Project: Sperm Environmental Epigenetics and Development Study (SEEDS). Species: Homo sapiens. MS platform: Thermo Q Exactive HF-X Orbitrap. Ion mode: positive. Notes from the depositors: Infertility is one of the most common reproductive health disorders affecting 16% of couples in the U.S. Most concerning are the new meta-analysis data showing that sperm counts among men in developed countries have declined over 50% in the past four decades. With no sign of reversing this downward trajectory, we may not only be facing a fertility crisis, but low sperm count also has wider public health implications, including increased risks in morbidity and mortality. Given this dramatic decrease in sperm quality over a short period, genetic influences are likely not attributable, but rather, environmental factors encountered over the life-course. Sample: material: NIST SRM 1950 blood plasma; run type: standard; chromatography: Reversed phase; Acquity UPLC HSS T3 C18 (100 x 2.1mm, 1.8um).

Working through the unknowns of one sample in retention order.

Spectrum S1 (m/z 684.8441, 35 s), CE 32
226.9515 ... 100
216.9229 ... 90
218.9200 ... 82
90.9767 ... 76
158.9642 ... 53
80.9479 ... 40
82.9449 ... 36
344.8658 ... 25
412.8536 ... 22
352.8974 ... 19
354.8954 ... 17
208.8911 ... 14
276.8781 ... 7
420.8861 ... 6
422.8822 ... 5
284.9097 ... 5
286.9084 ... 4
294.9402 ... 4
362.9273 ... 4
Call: Reads as inorganic or metal-containing ion. Estimated probability 0.65. The spectrum may be mixed.

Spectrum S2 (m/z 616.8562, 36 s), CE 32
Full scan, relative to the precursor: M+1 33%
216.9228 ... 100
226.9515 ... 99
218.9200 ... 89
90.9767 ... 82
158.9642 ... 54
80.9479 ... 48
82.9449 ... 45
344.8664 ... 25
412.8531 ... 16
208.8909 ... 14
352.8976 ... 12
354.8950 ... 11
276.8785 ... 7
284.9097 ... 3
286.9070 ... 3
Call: Reads as inorganic or metal-containing ion. Estimated probability 0.65.

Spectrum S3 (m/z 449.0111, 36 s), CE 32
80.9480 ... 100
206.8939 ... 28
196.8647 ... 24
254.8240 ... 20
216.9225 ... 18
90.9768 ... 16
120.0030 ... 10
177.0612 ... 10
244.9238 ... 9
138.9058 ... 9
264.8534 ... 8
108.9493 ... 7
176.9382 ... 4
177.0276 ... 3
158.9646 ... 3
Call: Reads as inorganic or metal-containing ion. Estimated probability 0.65. The spectrum may be mixed.

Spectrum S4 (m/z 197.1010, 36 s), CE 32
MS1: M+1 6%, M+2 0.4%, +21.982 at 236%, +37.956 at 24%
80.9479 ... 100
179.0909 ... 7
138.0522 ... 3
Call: The ion is C6H14N4NaO2+. Some main peaks are unassigned, so the spectrum may be mixed.

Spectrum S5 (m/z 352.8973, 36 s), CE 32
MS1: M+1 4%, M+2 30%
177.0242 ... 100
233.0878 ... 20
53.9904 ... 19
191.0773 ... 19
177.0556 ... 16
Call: Reads as inorganic or metal-containing ion. This scan alone may not settle the call. Estimated probability 0.78.

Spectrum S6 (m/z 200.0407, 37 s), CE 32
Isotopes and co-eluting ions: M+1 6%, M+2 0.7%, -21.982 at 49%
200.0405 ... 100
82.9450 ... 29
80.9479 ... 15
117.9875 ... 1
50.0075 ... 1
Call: Reads as inorganic or metal-containing ion. Estimated probability 0.80.

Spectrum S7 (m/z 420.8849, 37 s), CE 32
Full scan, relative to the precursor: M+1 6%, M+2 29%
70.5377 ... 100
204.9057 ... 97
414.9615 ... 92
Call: Reads as inorganic or metal-containing ion. This scan alone may not settle the call. Estimated probability 0.78.

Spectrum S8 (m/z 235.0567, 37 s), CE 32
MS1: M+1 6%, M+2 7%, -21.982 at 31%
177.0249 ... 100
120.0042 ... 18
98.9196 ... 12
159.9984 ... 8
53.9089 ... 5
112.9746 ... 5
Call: The ion is C6H13KN4NaO2+. Another ion of the same compound would help confirm this. Some main peaks are unassigned, so the spectrum may be mixed.

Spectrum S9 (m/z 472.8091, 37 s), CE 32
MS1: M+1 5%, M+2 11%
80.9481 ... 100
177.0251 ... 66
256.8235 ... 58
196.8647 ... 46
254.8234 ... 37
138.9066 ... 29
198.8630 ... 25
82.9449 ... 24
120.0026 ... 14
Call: Reads as inorganic or metal-containing ion. Estimated probability 0.65.

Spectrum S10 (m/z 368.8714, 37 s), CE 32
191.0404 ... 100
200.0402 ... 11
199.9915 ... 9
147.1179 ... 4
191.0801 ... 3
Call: Likely salt cluster ion: C4O4ClF6Na3K+. This scan alone may not settle the call. Estimated probability 0.80.

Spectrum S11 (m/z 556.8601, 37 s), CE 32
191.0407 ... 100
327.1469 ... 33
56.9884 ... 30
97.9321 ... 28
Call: Reads as inorganic or metal-containing ion. This scan alone may not settle the call. Estimated probability 0.50.

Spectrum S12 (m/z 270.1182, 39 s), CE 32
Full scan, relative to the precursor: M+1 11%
90.0551 ... 100 "C3H8NO2+ (loss of C6H12O6)"
Call: Best ion formula, uncertain: C9H20NO8+. Another ion of the same compound would help confirm this. Estimated probability 0.79.

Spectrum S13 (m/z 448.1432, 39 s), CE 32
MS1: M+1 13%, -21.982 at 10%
280.0915 ... 100 "C12H17NaO6+•"
221.0187 ... 55
104.1068 ... 30 "C5H14NO+"
280.1542 ... 8
86.0968 ... 5 "C5H12N+"
50.0098 ... 4
Call: Best ion formula, uncertain: C16H27NNaO12+. Another ion of the same compound would help confirm this. Estimated probability 0.78.

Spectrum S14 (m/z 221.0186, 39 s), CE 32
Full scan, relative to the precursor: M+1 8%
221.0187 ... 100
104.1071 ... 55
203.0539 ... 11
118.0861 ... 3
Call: The ion is C5H11NaO6P+. May be an in-source fragment.

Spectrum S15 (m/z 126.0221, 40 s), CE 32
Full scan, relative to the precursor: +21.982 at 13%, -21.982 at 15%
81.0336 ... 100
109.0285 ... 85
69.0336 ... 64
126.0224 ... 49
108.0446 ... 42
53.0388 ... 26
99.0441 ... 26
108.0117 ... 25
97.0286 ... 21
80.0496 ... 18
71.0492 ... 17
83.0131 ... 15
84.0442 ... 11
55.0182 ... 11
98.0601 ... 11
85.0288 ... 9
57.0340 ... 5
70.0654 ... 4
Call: Best ion formula, uncertain: C2H8NO3S+. This spectrum alone may not be enough to confirm it. Some main peaks are unassigned, so the spectrum may be mixed.

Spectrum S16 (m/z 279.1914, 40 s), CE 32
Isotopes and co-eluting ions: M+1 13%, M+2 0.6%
162.1126 ... 100 "C7H16NO3+ (loss of C5H11NO2)"
221.0191 ... 18
104.1071 ... 10 "C5H14NO+ (loss of C7H13NO4)"
Call: Best ion formula, uncertain: C12H27N2O5+. This scan alone may not settle the call. Estimated probability 0.76.
